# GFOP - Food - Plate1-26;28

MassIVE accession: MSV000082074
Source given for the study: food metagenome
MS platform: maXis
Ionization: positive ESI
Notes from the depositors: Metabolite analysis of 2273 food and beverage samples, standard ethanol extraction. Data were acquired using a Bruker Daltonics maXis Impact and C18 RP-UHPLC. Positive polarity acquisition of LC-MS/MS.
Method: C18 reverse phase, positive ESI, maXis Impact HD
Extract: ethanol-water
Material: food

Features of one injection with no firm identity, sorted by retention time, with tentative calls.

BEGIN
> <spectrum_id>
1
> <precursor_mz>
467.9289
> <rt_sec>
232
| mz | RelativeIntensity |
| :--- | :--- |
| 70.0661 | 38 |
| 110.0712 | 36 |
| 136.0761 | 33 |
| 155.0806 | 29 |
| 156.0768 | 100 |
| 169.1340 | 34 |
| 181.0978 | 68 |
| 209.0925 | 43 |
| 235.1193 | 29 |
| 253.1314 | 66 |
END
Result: Fragments with one fitting formula: 70.0661 C4H8N+. Commonly read as 70.0661 (proline immonium), though other structures fit. Formula: undetermined. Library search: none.

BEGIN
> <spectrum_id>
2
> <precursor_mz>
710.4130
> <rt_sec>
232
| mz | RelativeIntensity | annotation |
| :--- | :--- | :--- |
| 197.1293 | 29 | C10H17N2O2+ |
| 215.1401 | 100 | C10H19N2O3+ |
| 272.1609 | 60 |  |
| 280.1674 | 34 |  |
| 326.1724 | 52 |  |
| 385.2459 | 32 |  |
| 393.2538 | 32 |  |
| 439.2586 | 31 |  |
| 496.2812 | 30 |  |
| 710.4149 | 82 | C33H56N7O10+ precursor |
END
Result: Tentatively CC(C)CC(NC(=O)C(NC(=O)C1CCCN1C(=O)C(N)CCC(=O)O)C(C)C)C(=O)NCC(=O)N1CCCC1C(=O)NC(C(=O)O)C(C)C or a related isomer (C33H55N7O10, [M+H]+). Likely class: Polypeptides.
Candidates for C33H55N7O10 [M+H]+, with the chance of each: CC(C)CC(NC(=O)C(NC(=O)C1CCCN1C(=O)C(N)CCC(=O)O)C(C)C)C(=O)NCC(=O)N1CCCC1C(=O)NC(C(=O)O)C(C)C 64%; none of these 36%

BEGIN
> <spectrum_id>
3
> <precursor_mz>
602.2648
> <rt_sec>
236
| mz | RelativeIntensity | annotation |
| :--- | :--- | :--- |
| 99.0553 | 15 | C4H7N2O+ |
| 132.0816 | 20 | C9H10N+ |
| 136.0762 | 100 | C8H10NO+ |
| 137.0796 | 10 |  |
| 159.0927 | 13 | C10H11N2+ |
| 187.0873 | 46 | C11H11N2O+ |
| 230.1296 | 51 | C13H16N3O+ |
| 258.1245 | 70 |  |
| 259.1265 | 11 |  |
| 345.1465 | 47 |  |
END
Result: Best ion formula, uncertain: C32H36N5O7+.
Candidates for C32H35N5O7 [M+H]+, with the chance of each: CC(N)C(=O)NC(Cc1c[nH]c2ccccc12)C(=O)NC(Cc1ccc(O)cc1)C(=O)NC(Cc1ccc(O)cc1)C(=O)O (in silico) 10%; none of these 90%

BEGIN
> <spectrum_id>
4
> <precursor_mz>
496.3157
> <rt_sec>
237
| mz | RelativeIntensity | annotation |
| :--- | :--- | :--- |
| 70.0666 | 5 | C4H8N+ |
| 127.0869 | 31 | C6H11N2O+ |
| 155.0820 | 54 | C7H11N2O2+ |
| 156.0850 | 5 |  |
| 183.1496 | 4 | C10H19N2O+ |
| 229.1554 | 100 | C11H21N2O3+ |
| 230.1583 | 15 |  |
| 240.1709 | 5 | C12H22N3O2+ |
END
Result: Best ion formula, uncertain: C24H42N5O6+. Likely class: Polypeptides.

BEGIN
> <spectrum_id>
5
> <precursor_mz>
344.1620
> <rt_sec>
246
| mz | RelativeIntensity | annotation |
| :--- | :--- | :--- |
| 70.0660 | 9 | C4H8N+ |
| 116.0716 | 51 | C5H10NO2+ |
| 132.0814 | 12 | C9H10N+ |
| 159.0926 | 100 | C10H11N2+ |
| 160.0782 | 7 |  |
| 160.0957 | 9 |  |
| 170.0630 | 13 |  |
| 173.1266 | 7 | C8H17N2O2+ |
| 187.0878 | 25 | C11H11N2O+ |
| 201.1027 | 42 | C12H13N2O+ |
END
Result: Likely formula C18H21N3O4 ([M+H]+, ion C18H22N3O4+). Likely class: Carboxylic acids and derivatives.
Candidates for C18H21N3O4 [M+H]+, with the chance of each: CC(=O)NC(Cc1c[nH]c2ccccc12)C(=O)N1CCC(C(=O)O)C1 14%; CC(=O)NC(Cc1c[nH]c2ccccc12)C(=O)N1CCCC1C(=O)O (in silico) 4%; none of these 82%

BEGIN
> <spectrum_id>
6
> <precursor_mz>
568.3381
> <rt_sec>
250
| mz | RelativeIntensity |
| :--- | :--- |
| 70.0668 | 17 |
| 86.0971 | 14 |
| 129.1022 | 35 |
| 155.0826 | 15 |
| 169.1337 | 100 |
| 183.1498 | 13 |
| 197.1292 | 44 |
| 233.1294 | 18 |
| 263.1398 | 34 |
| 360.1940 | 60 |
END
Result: Fragments with one fitting formula: 86.0971 C5H12N+, 70.0668 C4H8N+. Commonly read as 70.0668 (proline immonium), though other structures fit. Formula: undetermined. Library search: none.

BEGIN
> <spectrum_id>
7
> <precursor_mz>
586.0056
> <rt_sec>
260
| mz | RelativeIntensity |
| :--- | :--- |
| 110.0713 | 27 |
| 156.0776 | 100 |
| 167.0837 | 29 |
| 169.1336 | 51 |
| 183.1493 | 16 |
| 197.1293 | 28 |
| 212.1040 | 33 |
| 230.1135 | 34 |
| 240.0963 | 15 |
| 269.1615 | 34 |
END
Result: Formula: undetermined. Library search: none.

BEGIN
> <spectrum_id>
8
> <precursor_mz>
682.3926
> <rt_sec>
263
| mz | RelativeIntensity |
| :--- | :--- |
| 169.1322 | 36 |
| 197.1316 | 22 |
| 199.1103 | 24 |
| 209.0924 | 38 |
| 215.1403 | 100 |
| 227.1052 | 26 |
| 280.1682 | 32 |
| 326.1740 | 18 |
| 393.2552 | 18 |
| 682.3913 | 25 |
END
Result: Formula: undetermined. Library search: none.

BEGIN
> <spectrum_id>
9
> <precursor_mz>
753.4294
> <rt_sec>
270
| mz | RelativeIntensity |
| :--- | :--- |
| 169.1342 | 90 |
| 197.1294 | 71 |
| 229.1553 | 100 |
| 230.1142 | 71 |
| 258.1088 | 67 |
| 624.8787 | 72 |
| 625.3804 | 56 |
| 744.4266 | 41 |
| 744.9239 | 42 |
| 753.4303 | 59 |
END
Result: Formula: undetermined. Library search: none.

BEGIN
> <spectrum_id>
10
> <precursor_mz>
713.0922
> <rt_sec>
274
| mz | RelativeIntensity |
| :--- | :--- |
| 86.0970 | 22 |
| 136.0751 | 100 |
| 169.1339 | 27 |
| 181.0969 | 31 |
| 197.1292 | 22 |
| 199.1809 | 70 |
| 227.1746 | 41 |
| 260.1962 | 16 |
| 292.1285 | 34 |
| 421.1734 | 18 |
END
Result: Fragments with one fitting formula: 86.0970 C5H12N+. Commonly read as 86.0970 (leucine or isoleucine immonium), though other structures fit. Formula: undetermined. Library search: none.

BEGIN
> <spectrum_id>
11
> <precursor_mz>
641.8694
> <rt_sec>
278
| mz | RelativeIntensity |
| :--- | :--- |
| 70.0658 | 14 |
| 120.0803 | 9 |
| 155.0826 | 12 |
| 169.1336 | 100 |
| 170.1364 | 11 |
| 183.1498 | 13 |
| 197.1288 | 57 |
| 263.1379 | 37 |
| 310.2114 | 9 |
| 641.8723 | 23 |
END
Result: Fragments with one fitting formula: 70.0658 C4H8N+. Formula: undetermined. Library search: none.

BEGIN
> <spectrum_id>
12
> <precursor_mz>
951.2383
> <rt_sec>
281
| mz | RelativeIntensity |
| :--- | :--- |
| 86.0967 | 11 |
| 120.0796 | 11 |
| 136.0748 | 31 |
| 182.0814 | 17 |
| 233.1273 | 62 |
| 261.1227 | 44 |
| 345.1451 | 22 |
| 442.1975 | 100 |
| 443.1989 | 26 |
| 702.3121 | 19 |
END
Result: Fragments with one fitting formula: 86.0967 C5H12N+. Formula: undetermined. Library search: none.

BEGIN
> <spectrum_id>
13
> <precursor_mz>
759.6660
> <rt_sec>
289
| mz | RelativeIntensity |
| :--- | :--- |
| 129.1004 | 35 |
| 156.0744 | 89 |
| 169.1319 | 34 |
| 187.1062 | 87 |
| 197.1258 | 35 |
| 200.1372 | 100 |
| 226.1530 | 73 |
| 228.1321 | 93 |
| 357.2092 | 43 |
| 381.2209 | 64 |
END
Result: Formula: undetermined. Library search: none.

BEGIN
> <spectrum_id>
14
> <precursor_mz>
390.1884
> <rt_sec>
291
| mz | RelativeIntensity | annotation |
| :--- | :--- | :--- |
| 130.0637 | 6 | C9H8N+ |
| 165.0748 | 5 |  |
| 191.0548 | 4 | C8H7N4O2+ |
| 192.0618 | 17 |  |
| 193.0696 | 100 | C8H9N4O2+ |
| 194.0723 | 9 |  |
| 198.1256 | 15 |  |
| 322.1261 | 47 | C17H16N5O2+ from *C12CC3C(O)=NC(=Cc4cnc[nH]4)C(=O)N3C1Nc1ccccc12 |
| 323.1290 | 7 |  |
| 390.1884 | 21 | C22H24N5O2+ precursor |
END
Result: Likely Roquefortine C, C=CC(C)(C)C12CC3C(O)=NC(=Cc4cnc[nH]4)C(=O)N3C1Nc1ccccc12 (C22H23N5O2, [M+H]+). Likely class: Indoles and derivatives.
Candidates for C22H23N5O2 [M+H]+, with the chance of each: Roquefortine C, C=CC(C)(C)C12CC3C(O)=NC(=Cc4cnc[nH]4)C(=O)N3C1Nc1ccccc12 89%; none of these 11%

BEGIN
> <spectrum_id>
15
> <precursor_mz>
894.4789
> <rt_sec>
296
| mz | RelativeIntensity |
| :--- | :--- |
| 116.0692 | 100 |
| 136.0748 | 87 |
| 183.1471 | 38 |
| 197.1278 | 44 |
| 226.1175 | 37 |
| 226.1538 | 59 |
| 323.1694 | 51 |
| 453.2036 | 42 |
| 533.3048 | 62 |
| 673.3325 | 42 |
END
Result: Fragments with one fitting formula: 116.0692 C5H10NO2+. Formula: undetermined. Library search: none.
